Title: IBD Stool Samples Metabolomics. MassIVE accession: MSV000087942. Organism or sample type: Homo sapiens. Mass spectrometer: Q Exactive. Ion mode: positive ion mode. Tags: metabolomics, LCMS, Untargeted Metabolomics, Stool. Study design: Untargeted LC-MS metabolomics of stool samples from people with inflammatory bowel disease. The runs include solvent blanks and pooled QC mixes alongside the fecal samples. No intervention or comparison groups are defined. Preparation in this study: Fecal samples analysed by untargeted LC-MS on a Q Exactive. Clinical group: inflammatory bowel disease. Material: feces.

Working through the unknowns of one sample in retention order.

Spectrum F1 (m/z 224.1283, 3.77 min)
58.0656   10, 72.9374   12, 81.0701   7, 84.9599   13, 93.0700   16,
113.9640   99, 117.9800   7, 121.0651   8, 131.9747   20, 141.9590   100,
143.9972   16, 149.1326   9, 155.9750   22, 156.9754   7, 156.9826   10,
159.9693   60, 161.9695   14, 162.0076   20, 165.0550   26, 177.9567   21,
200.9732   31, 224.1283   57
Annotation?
Best ion formula, uncertain: C12H18NO3+. This spectrum alone may not be enough to confirm it. Some main peaks are unassigned, so the spectrum may be mixed.

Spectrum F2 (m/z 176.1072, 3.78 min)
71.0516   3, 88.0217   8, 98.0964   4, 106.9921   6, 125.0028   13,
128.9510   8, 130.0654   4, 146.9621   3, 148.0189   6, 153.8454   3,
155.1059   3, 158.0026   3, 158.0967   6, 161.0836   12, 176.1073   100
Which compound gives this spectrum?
The ion is C11H14NO+. A better scan would help confirm this.

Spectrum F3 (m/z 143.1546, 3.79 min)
72.0811   32 <C4H10N+ (C4H9N lost)>, 79.0182   4, 84.9598   48, 85.0761   9 <C4H9N2+ (C4H10 lost)>, 86.0965   4 <C5H12N+ (C3H7N lost)>,
98.0601   5, 98.0965   12 <C6H12N+ (C2H7N lost)>, 100.1122   69 <C6H14N+ (C2H5N lost)>, 101.1156   4, 102.9704   9,
103.9557   7, 113.1074   6 <C6H13N2+ (C2H6 lost)>, 114.1154   100, 115.1187   6, 116.9722   3,
120.0239   14, 121.9664   31, 122.0196   4, 143.1546   16 <C8H19N2+ precursor>
Best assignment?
C8H19N2+; most likely C8H18N2 as [M+H]+. No structure assigned.

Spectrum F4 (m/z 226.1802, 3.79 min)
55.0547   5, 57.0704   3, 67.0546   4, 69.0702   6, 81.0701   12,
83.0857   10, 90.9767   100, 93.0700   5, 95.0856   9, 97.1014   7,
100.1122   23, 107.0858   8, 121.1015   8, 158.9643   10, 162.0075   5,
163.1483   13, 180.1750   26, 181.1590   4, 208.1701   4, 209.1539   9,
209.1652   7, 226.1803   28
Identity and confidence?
Best ion formula, uncertain: C13H24NO2+.

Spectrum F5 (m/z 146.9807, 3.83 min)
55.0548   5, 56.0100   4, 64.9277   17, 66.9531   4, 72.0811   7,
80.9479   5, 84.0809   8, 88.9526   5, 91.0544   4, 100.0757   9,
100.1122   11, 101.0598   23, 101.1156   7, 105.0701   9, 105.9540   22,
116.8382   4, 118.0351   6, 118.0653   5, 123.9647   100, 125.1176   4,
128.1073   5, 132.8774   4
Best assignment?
Reads as inorganic or metal-containing ion. A better scan would help confirm this.

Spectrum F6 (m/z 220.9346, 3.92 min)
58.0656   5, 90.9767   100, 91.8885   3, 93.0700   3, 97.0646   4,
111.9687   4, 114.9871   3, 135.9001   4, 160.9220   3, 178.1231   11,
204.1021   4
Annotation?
Reads as inorganic or metal-containing ion.

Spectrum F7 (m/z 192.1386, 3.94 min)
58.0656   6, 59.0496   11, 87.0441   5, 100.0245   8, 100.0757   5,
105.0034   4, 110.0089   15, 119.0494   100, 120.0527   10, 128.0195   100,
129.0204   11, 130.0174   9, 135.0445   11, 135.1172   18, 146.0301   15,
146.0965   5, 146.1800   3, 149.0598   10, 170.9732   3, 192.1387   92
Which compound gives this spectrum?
Best ion formula, uncertain: C12H18NO+.

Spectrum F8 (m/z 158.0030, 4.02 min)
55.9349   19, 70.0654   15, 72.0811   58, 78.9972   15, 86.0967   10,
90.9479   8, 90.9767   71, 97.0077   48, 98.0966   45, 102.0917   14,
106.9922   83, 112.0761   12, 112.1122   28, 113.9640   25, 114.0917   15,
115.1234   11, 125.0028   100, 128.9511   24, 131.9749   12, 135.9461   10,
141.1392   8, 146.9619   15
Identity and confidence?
Unassigned.

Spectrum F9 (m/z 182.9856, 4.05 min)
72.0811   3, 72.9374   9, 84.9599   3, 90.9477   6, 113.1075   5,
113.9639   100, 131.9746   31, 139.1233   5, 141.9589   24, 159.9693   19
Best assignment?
Reads as inorganic or metal-containing ion.

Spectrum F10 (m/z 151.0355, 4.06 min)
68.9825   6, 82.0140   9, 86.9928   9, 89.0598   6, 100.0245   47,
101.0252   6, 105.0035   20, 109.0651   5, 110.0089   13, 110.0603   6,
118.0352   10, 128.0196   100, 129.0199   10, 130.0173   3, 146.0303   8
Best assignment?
Probably not a sample metabolite as such: magnesium adduct ion, MgC5H7N2O2+.

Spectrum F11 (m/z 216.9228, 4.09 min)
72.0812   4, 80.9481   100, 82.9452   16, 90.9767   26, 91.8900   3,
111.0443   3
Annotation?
Probably not a sample metabolite as such: salt cluster ion, C2O2ClF3Na3+.

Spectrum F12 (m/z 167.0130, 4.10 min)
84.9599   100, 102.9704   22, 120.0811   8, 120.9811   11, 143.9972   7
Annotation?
Probably not a sample metabolite as such: calcium adduct ion, CaC5H7N2O2+.

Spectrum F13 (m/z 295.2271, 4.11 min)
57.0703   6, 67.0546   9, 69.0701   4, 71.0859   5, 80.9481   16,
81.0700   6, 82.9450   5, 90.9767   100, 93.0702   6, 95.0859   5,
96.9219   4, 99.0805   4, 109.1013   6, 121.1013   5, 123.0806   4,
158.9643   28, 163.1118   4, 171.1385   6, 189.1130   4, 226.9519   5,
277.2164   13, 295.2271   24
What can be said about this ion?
C18H31O3+; most likely C18H30O3 as [M+H]+. No structure assigned. Some main peaks are unassigned, so the spectrum may be mixed.

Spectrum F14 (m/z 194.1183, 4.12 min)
58.0656   7 <C3H8N+ (C8H8O2 lost)>, 89.0598   29, 95.0857   5 <C7H11+ (C4H5NO2 lost)>, 107.0857   4, 113.9641   4,
121.1013   6 <C9H13+ (C2H3NO2 lost)>, 126.9723   4, 130.0172   11, 131.9514   6, 133.0862   10,
135.0444   18 <C8H7O2+ (C3H9N lost)>, 135.1172   22 <C10H15+ (CHNO2 lost)>, 136.0398   6 <C7H6NO2+ (C4H10 lost)>, 149.0600   7 <C9H9O2+ (C2H7N lost)>, 149.9619   9,
154.0500   10, 154.1228   100, 155.1263   4, 172.9778   8, 177.1642   8,
178.0504   7, 194.1182   39 <C11H16NO2+ precursor>
Identity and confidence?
Best ion formula, uncertain: C11H16NO2+.
Candidates for C11H16NO2 [M]+, with the chance of each: (3-carboxyphenyl)methyl-trimethylazanium, C[N+](C)(C)Cc1cccc(C(=O)O)c1 (37%); (4-carboxyphenyl)methyl-trimethylazanium, C[N+](C)(C)Cc1ccc(C(=O)O)cc1 (11%); other (52%)

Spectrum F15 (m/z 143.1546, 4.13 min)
58.0657   3, 62.9295   5, 72.0811   35 <C4H10N+ (C4H9N lost)>, 79.0181   8, 84.9599   45,
85.0762   11 <C4H9N2+ (C4H10 lost)>, 86.0965   7 <C5H12N+ (C3H7N lost)>, 98.0601   6, 98.0965   18 <C6H12N+ (C2H7N lost)>, 100.1122   84 <C6H14N+ (C2H5N lost)>,
101.1158   4, 102.9704   11, 103.9557   9, 113.1077   4 <C6H13N2+ (C2H6 lost)>, 114.1154   100,
115.1190   6, 116.9723   3, 120.0239   13, 120.9809   4, 121.9664   43,
143.1547   17 <C8H19N2+ precursor>
Identity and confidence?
C8H19N2+; most likely C8H18N2 as [M+H]+. No structure assigned.
